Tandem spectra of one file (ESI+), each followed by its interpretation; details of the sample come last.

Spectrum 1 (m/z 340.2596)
96.081 93 C6H10N+
113.107 43 C6H13N2+
114.091 152 C6H12NO+
209.165 562 C12H21N2O+
210.168 45
226.192 97 C12H24N3O+
227.176 313 C12H23N2O2+
322.249 999 C18H32N3O2+ loss of H2O
323.253 135
340.260 667 precursor
-> [M+H]+ of C18H33N3O3, probably O=C1CCCCCNC(=O)CCCCCNC(=O)CCCCCN1. Class: Lactams. Confidence 0.75. It comes off at 4.4 min.
Possible structures for C18H33N3O3 [M+H]+ (probability): O=C1CCCCCNC(=O)CCCCCNC(=O)CCCCCN1, p=0.75; not listed, p=0.25

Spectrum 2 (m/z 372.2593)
59.049 57 C3H7O+
70.065 89
84.081 56
86.096 134
89.060 999 C4H9O2+
103.039 142 C4H7O3+
107.070 76 C4H11O3+
117.055 713 C5H9O3+
122.071 51
129.102 56
130.086 72
133.086 875 C6H13O3+
136.076 50
177.113 103 C8H17O4+
-> Ion C16H38NO8+, likely [M+NH4]+ of C16H34O8; structure open. This scan alone may not settle the call. Confidence 0.86. It comes off at 4.4 min.
Possible structures for C16H34O8 [M+NH4]+ (probability): CCOCCOCCOCCOCCOCCOCCOCCO, p=0.10; not listed, p=0.90

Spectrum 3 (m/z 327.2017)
89.060 999 C4H9O2+
107.070 72 C4H11O3+
133.086 463 C6H13O3+
165.113 66
177.113 54 C8H17O4+
-> [M+H]+ of C14H30O8, probably heptaethylene glycol, OCCOCCOCCOCCOCCOCCOCCO. Class: Organooxygen compounds. Confidence 0.89. It comes off at 4.4 min.
Possible structures for C14H30O8 [M+H]+ (probability): heptaethylene glycol, OCCOCCOCCOCCOCCOCCOCCO, p=0.89; not listed, p=0.11

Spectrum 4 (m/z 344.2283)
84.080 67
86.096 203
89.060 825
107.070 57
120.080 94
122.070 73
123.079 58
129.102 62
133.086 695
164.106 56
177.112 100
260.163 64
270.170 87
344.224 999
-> Small ions: 133.086 C6H13O3+, 129.102 C6H13N2O+, 120.080 C8H10N+, 89.060 C4H9O2+, 86.096 C5H12N+, 84.080 C5H10N+. Often a marker: 133.086 (polyethylene glycol unit), 89.060 (polyethylene glycol unit), 86.096 (leucine or isoleucine immonium); isomers are possible. It comes off at 4.4 min.

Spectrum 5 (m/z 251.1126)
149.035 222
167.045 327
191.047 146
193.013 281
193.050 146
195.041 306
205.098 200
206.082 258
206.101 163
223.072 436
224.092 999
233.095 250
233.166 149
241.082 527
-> No confident match or formula. It comes off at 4.5 min.

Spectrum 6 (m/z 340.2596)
96.081 81 C6H10N+
113.107 42 C6H13N2+
114.092 142 C6H12NO+
209.165 555 C12H21N2O+
210.169 40
226.192 101 C12H24N3O+
227.176 312 C12H23N2O2+
322.250 999 C18H32N3O2+ loss of H2O
323.254 131
340.260 659 precursor
-> [M+H]+ of C18H33N3O3, probably O=C1CCCCCNC(=O)CCCCCNC(=O)CCCCCN1. Class: Lactams. Confidence 0.75. It comes off at 4.5 min.
Possible structures for C18H33N3O3 [M+H]+ (probability): O=C1CCCCCNC(=O)CCCCCNC(=O)CCCCCN1, p=0.75; not listed, p=0.25

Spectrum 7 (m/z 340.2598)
96.081 89 C6H10N+
113.107 44 C6H13N2+
114.091 155 C6H12NO+
209.165 532 C12H21N2O+
210.168 45
226.192 97 C12H24N3O+
227.176 305 C12H23N2O2+
322.250 999 C18H32N3O2+ loss of H2O
323.253 132
340.260 662 precursor
-> [M+H]+ of C18H33N3O3, probably O=C1CCCCCNC(=O)CCCCCNC(=O)CCCCCN1. Class: Lactams. Confidence 0.75. It comes off at 4.5 min.
Possible structures for C18H33N3O3 [M+H]+ (probability): O=C1CCCCCNC(=O)CCCCCNC(=O)CCCCCN1, p=0.75; not listed, p=0.25

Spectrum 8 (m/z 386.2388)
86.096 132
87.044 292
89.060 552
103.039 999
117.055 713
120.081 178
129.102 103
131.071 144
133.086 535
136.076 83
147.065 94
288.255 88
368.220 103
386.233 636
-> Small ions: 147.065 C6H11O4+, 136.076 C8H10NO+, 133.086 C6H13O3+, 131.071 C6H11O3+, 129.102 C6H13N2O+, 120.081 C8H10N+, 117.055 C5H9O3+, 103.039 C4H7O3+, 89.060 C4H9O2+, 87.044 C4H7O2+, 86.096 C5H12N+. Often a marker: 133.086 (polyethylene glycol unit), 120.081 (phenylalanine immonium), 89.060 (polyethylene glycol unit); isomers are possible. Ranked ion formulas (unconfirmed): C16H36NO9+ 0.14. It comes off at 4.7 min.

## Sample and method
Source given for the study: environmental samples
Instrument: Q Exactive
Preparation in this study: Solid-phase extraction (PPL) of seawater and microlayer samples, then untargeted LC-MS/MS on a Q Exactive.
Extract: solid-phase extraction (PPL)
Setting: seaspray mesocosm
Material: total organic matter
Project: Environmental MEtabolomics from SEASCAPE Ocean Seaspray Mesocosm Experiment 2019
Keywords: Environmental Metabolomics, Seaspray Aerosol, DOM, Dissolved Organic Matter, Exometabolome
